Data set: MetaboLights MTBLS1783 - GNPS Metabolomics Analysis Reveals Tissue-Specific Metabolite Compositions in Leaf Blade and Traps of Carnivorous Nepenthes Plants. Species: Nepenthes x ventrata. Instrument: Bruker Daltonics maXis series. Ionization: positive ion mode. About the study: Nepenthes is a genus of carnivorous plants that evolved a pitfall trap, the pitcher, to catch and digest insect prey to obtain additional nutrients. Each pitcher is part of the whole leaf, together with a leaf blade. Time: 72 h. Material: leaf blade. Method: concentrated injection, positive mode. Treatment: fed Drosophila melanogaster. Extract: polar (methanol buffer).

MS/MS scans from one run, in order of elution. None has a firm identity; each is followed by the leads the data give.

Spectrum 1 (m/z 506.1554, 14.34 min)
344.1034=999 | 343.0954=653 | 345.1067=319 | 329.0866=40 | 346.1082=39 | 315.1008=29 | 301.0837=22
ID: Losses from the precursor: C6H10O5 to 344.1034. Candidate ion formulas, none certain: C21H29N3NaO8S+ (score 0.29, explains 97%).

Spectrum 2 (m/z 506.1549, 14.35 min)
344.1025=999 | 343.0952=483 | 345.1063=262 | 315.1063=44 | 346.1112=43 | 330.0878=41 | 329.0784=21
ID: Losses from the precursor: C6H10O5 to 344.1025. Candidate ion formulas, none certain: C21H29N3NaO8S+ (score 0.34, explains 100%).

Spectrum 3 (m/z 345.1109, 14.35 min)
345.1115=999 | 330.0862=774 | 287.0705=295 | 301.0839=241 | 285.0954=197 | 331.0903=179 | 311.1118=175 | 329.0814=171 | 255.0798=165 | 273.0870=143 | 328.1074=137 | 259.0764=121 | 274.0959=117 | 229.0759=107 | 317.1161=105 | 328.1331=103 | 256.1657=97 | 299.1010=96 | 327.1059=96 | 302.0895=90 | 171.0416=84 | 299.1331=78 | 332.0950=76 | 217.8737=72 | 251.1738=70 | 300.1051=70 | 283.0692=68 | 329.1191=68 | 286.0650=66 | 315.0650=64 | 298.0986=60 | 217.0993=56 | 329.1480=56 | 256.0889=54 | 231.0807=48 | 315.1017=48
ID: C22H17O4+; most likely C22H16O4 as [M+H]+. No structure assigned.

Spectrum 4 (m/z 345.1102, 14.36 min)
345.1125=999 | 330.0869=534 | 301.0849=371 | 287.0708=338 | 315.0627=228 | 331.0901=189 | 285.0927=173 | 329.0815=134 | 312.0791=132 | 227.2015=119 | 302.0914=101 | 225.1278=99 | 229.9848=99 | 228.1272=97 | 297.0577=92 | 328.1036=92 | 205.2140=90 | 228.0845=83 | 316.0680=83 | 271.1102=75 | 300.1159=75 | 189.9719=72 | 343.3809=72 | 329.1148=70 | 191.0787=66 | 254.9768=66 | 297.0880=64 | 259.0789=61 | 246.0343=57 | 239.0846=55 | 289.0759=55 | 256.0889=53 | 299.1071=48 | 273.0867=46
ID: Ion formula C22H17O4+; adduct and structure open. This scan alone may not settle the call.

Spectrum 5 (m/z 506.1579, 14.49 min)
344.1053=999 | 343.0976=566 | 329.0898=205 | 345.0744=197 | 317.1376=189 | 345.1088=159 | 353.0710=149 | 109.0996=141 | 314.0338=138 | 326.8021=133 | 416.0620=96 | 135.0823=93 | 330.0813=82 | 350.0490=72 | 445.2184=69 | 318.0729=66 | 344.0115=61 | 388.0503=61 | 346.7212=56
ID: Losses from the precursor: C6H10O5 to 344.1053. Candidate ion formulas, none certain: C23H28N3O8S+ (score 0.12, explains 72%).

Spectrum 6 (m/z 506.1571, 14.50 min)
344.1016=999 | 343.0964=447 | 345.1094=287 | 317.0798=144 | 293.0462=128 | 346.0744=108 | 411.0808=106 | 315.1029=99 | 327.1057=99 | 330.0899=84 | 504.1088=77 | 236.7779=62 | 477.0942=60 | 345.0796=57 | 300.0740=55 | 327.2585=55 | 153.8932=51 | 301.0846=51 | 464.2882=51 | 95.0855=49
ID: Candidate ion formulas, none certain: C23H28N3O8S+ (score 0.21, explains 74%).

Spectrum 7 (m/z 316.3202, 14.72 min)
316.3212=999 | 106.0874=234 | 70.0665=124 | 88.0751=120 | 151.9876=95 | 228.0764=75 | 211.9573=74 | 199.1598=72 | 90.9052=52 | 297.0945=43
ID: Best ion formula, uncertain: C19H42NO2+.

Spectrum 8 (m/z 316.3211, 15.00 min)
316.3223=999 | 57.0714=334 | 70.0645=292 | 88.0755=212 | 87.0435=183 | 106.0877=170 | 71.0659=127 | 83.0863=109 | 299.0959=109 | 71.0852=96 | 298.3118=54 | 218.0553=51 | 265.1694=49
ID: Losses from the precursor: H2O to 298.3118. Low-mass fragments fit 88.0755 C4H10NO+, 87.0435 C4H7O2+, 71.0852 C5H11+, 70.0645 C4H8N+.

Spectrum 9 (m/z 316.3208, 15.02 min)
316.3201=999 "C19H42NO2+ (precursor)" | 70.0646=103 "C4H8N+" | 57.0707=58 "C4H9+" | 153.0698=45 | 298.3093=42 "C19H40NO+ (loss of H2O)" | 161.0635=41 | 88.0746=34 "C4H10NO+" | 106.0863=34 "C4H12NO2+" | 73.0628=33 | 168.0761=28 | 194.0804=22 | 314.1217=21 | 207.0238=20
ID: Best ion formula, uncertain: C19H42NO2+. (p = 0.80).
Chance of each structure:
2-[2-hydroxyethyl(pentadecyl)amino]ethanol, CCCCCCCCCCCCCCCN(CCO)CCO as [M+H]+ (30%)
FA 19:0, CCCCCCCCCCCCCCCCCCC(=O)O as [M+NH4]+ (4%)
Methyl stearate, CCCCCCCCCCCCCCCCCC(=O)OC as [M+NH4]+ (4%)
none of these (62%)

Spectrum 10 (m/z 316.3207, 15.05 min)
316.3211=999 "C19H42NO2+ (precursor)" | 70.0646=182 "C4H8N+" | 88.0770=71 | 106.0859=69 "C4H12NO2+" | 298.3068=62 | 57.0707=55 "C4H9+" | 304.9434=34 | 298.3651=32 | 102.0921=31 "C5H12NO+" | 55.0602=30 | 95.0838=28 | 58.0728=26 | 208.0770=21 | 299.3098=20 | 146.1535=19 "C8H20NO+" | 211.8856=18
ID: C19H42NO2+; most likely C19H41NO2 as [M+H]+. No structure assigned. (p = 0.82).
Chance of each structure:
2-[2-hydroxyethyl(pentadecyl)amino]ethanol, CCCCCCCCCCCCCCCN(CCO)CCO as [M+H]+ (46%)
FA 19:0, CCCCCCCCCCCCCCCCCCC(=O)O as [M+NH4]+ (4%)
Methyl stearate, CCCCCCCCCCCCCCCCCC(=O)OC as [M+NH4]+ (4%)
none of these (46%)

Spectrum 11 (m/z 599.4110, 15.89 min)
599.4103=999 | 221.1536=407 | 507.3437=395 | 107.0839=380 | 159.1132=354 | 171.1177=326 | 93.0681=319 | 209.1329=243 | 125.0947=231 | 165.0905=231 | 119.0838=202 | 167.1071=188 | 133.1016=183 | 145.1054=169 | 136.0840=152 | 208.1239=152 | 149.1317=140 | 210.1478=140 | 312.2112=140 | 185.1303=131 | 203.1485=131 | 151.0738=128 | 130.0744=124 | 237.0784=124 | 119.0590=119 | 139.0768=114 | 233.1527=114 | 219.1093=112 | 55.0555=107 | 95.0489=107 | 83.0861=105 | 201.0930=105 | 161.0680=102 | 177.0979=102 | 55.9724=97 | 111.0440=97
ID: Low-mass fragments fit 149.1317 C11H17+, 111.0440 C6H7O2+, 95.0489 C6H7O+.

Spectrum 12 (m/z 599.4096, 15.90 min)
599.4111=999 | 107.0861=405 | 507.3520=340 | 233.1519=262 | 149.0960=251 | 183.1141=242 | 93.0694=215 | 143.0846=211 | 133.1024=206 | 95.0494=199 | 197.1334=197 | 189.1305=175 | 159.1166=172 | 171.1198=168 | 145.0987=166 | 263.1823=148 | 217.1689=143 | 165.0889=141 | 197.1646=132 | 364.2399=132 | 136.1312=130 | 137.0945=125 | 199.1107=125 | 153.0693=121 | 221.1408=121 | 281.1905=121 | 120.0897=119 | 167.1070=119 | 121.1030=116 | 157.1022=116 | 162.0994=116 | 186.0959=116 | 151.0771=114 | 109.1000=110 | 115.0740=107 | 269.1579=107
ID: Low-mass fragments fit 167.1070 C10H15O2+, 159.1166 C12H15+, 149.0960 C10H13O+, 143.0846 C11H11+, 95.0494 C6H7O+, 93.0694 C7H9+.

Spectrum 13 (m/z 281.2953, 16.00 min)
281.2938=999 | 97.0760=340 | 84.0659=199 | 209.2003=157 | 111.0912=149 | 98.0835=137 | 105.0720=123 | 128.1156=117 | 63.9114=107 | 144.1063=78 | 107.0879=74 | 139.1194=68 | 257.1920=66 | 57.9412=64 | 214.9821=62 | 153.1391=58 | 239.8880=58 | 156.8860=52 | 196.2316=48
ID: Best ion formula, uncertain: C18H37N2+. This scan alone may not settle the call.

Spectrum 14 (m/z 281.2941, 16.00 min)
281.2954=999 "C18H37N2+ (precursor)" | 97.0758=714 "C5H9N2+" | 84.0681=351 | 98.0837=182 | 227.0972=122 | 206.1088=111 | 83.0863=107 "C6H11+" | 181.1692=105 "C11H21N2+" | 195.1973=103 | 77.0401=93 | 202.0682=87 | 73.0341=83 | 167.1528=83 | 82.0537=68 | 143.0867=64 | 153.1421=64 | 209.2037=64 | 129.0846=54
ID: C18H37N2+; most likely C18H36N2 as [M+H]+. No structure assigned. This scan alone may not settle the call. (p = 0.92).
Chance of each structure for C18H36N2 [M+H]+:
2-pentadecyl-4,5-dihydro-1H-imidazole, CCCCCCCCCCCCCCCC1=NCCN1 (43%)
none of these (57%)

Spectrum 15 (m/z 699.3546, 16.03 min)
699.3596=999 "C34H52N4NaO10+ (precursor)" | 537.3094=266 | 538.3073=178 "C25H45N3NaO8+" | 358.1719=133 "C17H25N3NaO4+" | 539.3099=101 | 377.2246=92 | 191.0261=88 "C3H8N2NaO6+" | 360.0981=65 | 658.2493=63 | 359.0323=61 | 543.5040=54 | 637.2561=50 | 407.1981=47 "C15H32N2NaO9+"
ID: Best ion formula, uncertain: C34H52N4NaO10+. (p = 0.64)
